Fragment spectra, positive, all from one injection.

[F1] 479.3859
213.166 52
241.194 38
293.228 28
296.255 26
350.059 27
408.323 34 C25H44O4+•
425.354 195 C28H45N2O+ (loss of 3 H2O)
426.327 33
426.355 46
443.363 143 C28H47N2O2+ (loss of 2 H2O)
444.369 61
461.372 99 C28H49N2O3+ (loss of H2O)
462.384 27
479.385 999 precursor
Identity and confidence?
[M+H]+ of C28H50N2O4; a weak lead is Putrescine-CA, CC(CCC(=O)NCCCCN)C1CCC2C3C(O)CC4CC(O)CCC4(C)C3CC(O)C12C or something close to it. (p = 0.56). tR 3.7 min.
Ranked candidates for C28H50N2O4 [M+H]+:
- Putrescine-CA, CC(CCC(=O)NCCCCN)C1CCC2C3C(O)CC4CC(O)CCC4(C)C3CC(O)C12C: 0.12
- CC(CCC(=O)NCCN(C)C)C1CCC2C3C(O)CC4CC(O)CCC4(C)C3CC(O)C12C: 0.06
- CC(CCC(=O)NCCCCN)C1CCC2C3C(O)C(O)C4CC(O)CCC4(C)C3CCC12C (in silico): 0.05
- not listed: 0.77

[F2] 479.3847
143.084 36
145.106 25
225.165 26
277.912 22
319.244 21
337.248 29 C19H33N2O3+ (loss of C9H18O)
408.327 100 C28H42NO+ (loss of H9NO3)
425.354 168 C28H45N2O+ (loss of 3 H2O)
426.353 100
443.365 144 C28H47N2O2+ (loss of 2 H2O)
444.357 57
461.374 126 C28H49N2O3+ (loss of H2O)
462.376 46
479.385 999 precursor
Which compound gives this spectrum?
[M+H]+ of C28H50N2O4; probably Putrescine-CA, CC(CCC(=O)NCCCCN)C1CCC2C3C(O)CC4CC(O)CCC4(C)C3CC(O)C12C or a near isomer. Likely class: Steroids and steroid derivatives. (p = 0.86). tR 3.8 min.
Ranked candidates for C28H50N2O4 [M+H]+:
- Putrescine-CA, CC(CCC(=O)NCCCCN)C1CCC2C3C(O)CC4CC(O)CCC4(C)C3CC(O)C12C: 0.47
- CC(CCC(=O)NCCCCN)C1CCC2C3C(O)C(O)C4CC(O)CCC4(C)C3CCC12C (in silico): 0.03
- not listed: 0.50

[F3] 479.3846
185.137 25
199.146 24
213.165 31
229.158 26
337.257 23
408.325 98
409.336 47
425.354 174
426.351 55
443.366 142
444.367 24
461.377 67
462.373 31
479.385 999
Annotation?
Best ion formula, uncertain: C28H51N2O4+. This scan alone may not settle the call. tR 3.8 min.

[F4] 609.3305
162.097 75
180.102 999 C10H14NO2+
181.107 240
242.091 106 C13H12N3O2+
301.152 137
303.169 720 C17H23N2O3+
304.170 137
374.165 73
484.237 118 C30H32N2O4+•
485.161 77
497.294 108
523.611 77
585.239 73
609.335 120
What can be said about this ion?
Best ion formula, uncertain: C33H45N4O7+. This scan alone may not settle the call. (p = 0.68). tR 3.8 min.
Ranked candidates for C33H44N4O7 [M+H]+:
- CCC1=C(C)C(Cc2[nH]c(Cc3[nH]c(CC4NC(=O)C(C)=C4CCO)c(C)c3CCC(=O)O)c(CCC(=O)O)c2C)NC1=O: 0.12
- not listed: 0.88

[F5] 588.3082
164.073 60 C6H14NO2S+
211.131 34
269.128 50 C16H17N2O2+
343.166 999
344.172 202
450.346 127 C27H45N3NaO+ (loss of C2H2O5S)
466.233 81 C21H37N3NaO5S+ (loss of C8H10O)
468.358 554
469.363 166
490.290 34
490.342 674 C29H45N3NaO2+ (loss of H2O4S)
491.345 218
492.347 39
508.349 41 C29H47N3NaO3+ (loss of SO3)
Best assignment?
Best ion formula, uncertain: C29H47N3NaO6S+. This ion alone may not settle the call. (p = 0.79). tR 3.8 min.

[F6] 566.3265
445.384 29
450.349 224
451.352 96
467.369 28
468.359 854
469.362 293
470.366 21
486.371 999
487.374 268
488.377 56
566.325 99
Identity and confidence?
C29H48N3O6S+; most likely C29H47N3O6S as [M+H]+. No structure assigned. tR 3.8 min.

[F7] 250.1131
134.044 161
148.036 31
150.096 29
155.022 30
157.023 33
163.091 32
165.023 83 C6H5N4S+ (loss of C5H11N)
167.027 31
182.049 999 C6H8N5S+ (loss of C5H8)
183.054 110
194.044 134
196.050 31
214.111 44
250.113 910 precursor
What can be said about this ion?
Tentatively N-(3-methylbut-2-enyl)-2-methylsulfanyl-7H-purin-6-amine, CSc1nc(NCC=C(C)C)c2[nH]cnc2n1 (C11H15N5S, [M+H]+). This scan alone may not settle the call. (p = 0.53). tR 3.9 min.
Ranked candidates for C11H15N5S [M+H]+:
- N-(3-methylbut-2-enyl)-2-methylsulfanyl-7H-purin-6-amine, CSc1nc(NCC=C(C)C)c2[nH]cnc2n1: 0.53
- not listed: 0.47

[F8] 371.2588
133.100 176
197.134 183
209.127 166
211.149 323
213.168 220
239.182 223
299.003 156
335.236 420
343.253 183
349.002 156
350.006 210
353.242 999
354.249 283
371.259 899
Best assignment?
The ion is C24H35O3+. Much of the strong signal is not assigned to this ion. tR 3.9 min.

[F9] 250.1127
85.011 90 C4H5S+ (loss of C7H11N5)
162.041 63
166.026 65
167.029 90
181.096 68
182.049 999 C6H8N5S+ (loss of C5H8)
183.054 98
194.050 101 C7H8N5S+ (loss of C4H8)
204.916 82
228.899 101
238.953 71
241.133 142
245.105 95
250.111 735 precursor
Which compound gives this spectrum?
Best ion formula, uncertain: C11H16N5S+. This scan alone may not settle the call. (p = 0.70). tR 3.9 min.
Ranked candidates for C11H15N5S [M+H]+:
- N-(3-methylbut-2-enyl)-2-methylsulfanyl-7H-purin-6-amine, CSc1nc(NCC=C(C)C)c2[nH]cnc2n1: 0.26
- not listed: 0.74

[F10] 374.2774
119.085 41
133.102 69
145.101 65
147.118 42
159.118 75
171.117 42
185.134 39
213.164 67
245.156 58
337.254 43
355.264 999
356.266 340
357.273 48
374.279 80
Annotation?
Small ions: 145.101 C11H13+, 133.102 C10H13+. tR 3.9 min.

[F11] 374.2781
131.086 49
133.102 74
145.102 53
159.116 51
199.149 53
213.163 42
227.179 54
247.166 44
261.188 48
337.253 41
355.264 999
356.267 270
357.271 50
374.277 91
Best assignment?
Small ions: 159.116 C12H15+, 145.102 C11H13+. tR 4.0 min.

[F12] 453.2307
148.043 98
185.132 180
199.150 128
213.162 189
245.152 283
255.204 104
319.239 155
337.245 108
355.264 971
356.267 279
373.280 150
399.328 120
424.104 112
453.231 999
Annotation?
Best ion formula, uncertain: C24H37O6S+. tR 4.0 min.

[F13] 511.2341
99.987 66
115.959 70
135.114 76
180.093 92
282.232 80
347.081 62 C14H19O8S+ (loss of C10H21Na)
369.181 64
395.219 78
413.265 999 C24H38NaO4+ (loss of H2O4S)
414.268 156
415.268 64
429.233 66
431.274 259
467.297 92
Which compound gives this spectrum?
C24H40NaO8S+; most likely C24H40O8S as [M+Na]+. No structure assigned. Likely class: Steroids and steroid derivatives. (p = 0.81). tR 4.0 min.

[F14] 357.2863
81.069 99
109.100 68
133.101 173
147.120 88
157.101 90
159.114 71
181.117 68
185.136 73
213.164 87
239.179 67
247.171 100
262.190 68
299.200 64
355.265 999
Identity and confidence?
Small ions: 157.101 C12H13+, 133.101 C10H13+, 109.100 C8H13+. tR 4.0 min.

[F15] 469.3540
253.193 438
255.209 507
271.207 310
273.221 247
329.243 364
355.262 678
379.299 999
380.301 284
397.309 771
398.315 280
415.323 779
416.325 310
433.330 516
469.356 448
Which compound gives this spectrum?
The ion is C27H49O6+. This scan alone may not settle the call. tR 4.0 min.

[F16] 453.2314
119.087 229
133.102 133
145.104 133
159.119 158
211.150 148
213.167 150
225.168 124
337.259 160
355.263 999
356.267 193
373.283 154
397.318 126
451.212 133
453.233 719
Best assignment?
Unknown. tR 4.0 min.

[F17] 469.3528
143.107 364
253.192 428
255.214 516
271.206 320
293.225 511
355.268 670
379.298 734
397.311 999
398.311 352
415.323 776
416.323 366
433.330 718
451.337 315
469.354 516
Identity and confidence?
The ion is C27H49O6+. This scan alone may not settle the call. tR 4.0 min.

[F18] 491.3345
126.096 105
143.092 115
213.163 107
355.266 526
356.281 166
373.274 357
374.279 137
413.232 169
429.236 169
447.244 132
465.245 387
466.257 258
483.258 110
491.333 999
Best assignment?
Small ions: 143.092 C5H11N4O+. tR 4.0 min.

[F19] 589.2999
251.117 94 C16H15N2O+
265.137 91
343.166 999 C19H23N2O4+
344.171 408
347.198 129 C22H25N3O+•
413.228 91
431.253 96 C24H35N2O5+ (loss of C9H6N2O)
464.220 228 C31H30NO3+ (loss of C2H11N3O3)
465.226 189 C28H33O6+ (loss of C5H8N4)
466.239 212 C31H32NO3+ (loss of C2H9N3O3)
467.244 153
529.234 101 C31H33N2O6+ (loss of C2H8N2)
587.287 272
589.301 627 precursor
Which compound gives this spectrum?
C33H41N4O6+; most likely C33H40N4O6 as [M+H]+. No structure assigned. This scan alone may not settle the call. (p = 0.72). tR 4.0 min.
Ranked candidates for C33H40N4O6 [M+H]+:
- C=CC1=C(C)C(CC2=NC(=Cc3[nH]c(CC4NC(=O)C(C)=C4CC)c(C)c3CCC(=O)O)C(CCC(=O)O)=C2C)NC1=O: 0.35
- C=CC1=C(C)C(=O)NC1CC1=NC(=Cc2[nH]c(CC3NC(=O)C(CC)=C3C)c(C)c2CCC(=O)O)C(CCC(=O)O)=C1C: 0.04
- not listed: 0.61

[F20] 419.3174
159.117 74 C12H15+
171.114 70
213.164 72 C16H21+
218.180 83
253.188 107
273.191 100
281.223 118
358.077 72
383.293 155 C26H39O2+ (loss of 2 H2O)
399.331 81
401.271 144
401.306 999 C26H41O3+ (loss of H2O)
402.307 419
419.316 342 precursor
What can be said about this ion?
Best ion formula, uncertain: C26H43O4+. This scan alone may not settle the call. (p = 0.89). tR 4.0 min.
Ranked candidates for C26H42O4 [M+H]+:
- CC1CCC2(OC1)OC1CC3C4CCC5CC(O)CCC5(C)C4CCC3(O)C1C2C: 0.05
- CC1COC2(CC3C(CC4C5CCC6CC(O)CCC6(C)C5CCC34C)O2)C(O)C1: 0.05
- not listed: 0.90

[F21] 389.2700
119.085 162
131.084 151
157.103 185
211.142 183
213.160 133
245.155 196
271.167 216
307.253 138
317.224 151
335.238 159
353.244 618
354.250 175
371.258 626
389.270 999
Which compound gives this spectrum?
The ion is C24H37O4+. tR 4.1 min.

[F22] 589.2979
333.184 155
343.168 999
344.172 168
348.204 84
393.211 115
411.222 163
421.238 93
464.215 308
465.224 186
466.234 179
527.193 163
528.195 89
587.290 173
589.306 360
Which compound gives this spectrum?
Best ion formula, uncertain: C30H46NaO10+. This ion alone may not settle the call. Much of the strong signal is not assigned to this ion. tR 4.1 min.

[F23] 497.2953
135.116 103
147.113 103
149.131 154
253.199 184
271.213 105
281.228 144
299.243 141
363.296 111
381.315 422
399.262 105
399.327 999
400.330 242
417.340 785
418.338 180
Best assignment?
The ion is C27H45O6S+. This scan alone may not settle the call. tR 4.1 min.

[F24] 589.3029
333.190 233
343.162 999 C14H23N4O6+
344.176 128 C22H22N3O+
346.194 216 C24H26O2+•
393.207 106
411.224 287 C19H31N4O6+ (loss of C14H10)
429.230 186 C31H29N2+ (loss of C2H12N2O6)
463.210 130
464.215 188
465.225 290
466.227 157
509.196 137
527.195 582
589.300 417 precursor
Which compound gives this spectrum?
Best ion formula, uncertain: C33H41N4O6+. Likely class: Tetrapyrroles and derivatives. (p = 0.64). tR 4.1 min.
Ranked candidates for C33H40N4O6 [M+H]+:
- C=CC1=C(C)C(CC2=NC(=Cc3[nH]c(CC4NC(=O)C(C)=C4CC)c(C)c3CCC(=O)O)C(CCC(=O)O)=C2C)NC1=O: 0.43
- not listed: 0.57

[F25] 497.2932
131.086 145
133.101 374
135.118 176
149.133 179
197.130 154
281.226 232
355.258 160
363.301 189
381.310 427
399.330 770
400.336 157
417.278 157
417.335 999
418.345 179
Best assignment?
Best ion formula, uncertain: C27H45O6S+. tR 4.1 min.

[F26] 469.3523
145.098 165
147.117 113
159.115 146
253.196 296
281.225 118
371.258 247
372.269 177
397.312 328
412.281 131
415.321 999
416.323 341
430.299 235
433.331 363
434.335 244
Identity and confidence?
The ion is C27H49O6+. tR 4.1 min.

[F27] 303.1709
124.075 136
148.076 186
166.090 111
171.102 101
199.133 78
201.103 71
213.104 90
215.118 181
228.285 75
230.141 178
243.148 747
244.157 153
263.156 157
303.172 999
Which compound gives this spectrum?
Candidate ion formulas, none certain: C17H23N2O3+, score 0.20. Small ions: 171.102 C9H15O3+. tR 4.1 min.

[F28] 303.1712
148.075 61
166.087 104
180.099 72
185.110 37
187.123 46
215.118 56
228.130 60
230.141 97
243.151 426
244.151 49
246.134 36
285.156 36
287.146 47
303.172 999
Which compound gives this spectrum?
Best ion formula, uncertain: C17H23N2O3+. tR 4.2 min.

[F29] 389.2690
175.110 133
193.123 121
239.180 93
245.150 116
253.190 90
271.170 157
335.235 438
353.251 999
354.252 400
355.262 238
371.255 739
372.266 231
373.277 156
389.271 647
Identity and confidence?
The ion is C24H37O4+. This scan alone may not settle the call. tR 4.2 min.

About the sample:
Species: Homo sapiens
Acquired on: impact
Preparation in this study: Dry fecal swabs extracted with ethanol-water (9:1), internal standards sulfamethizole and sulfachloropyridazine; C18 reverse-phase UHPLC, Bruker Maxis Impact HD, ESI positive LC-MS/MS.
Sample: method: C18 reverse phase, ESI positive, Maxis Impact HD; clinical group: healthy; material: feces; time: day 0; extract: ethanol-water (9:1)
Title: Malawi Legume Study
Tags: Stool, metabolomics
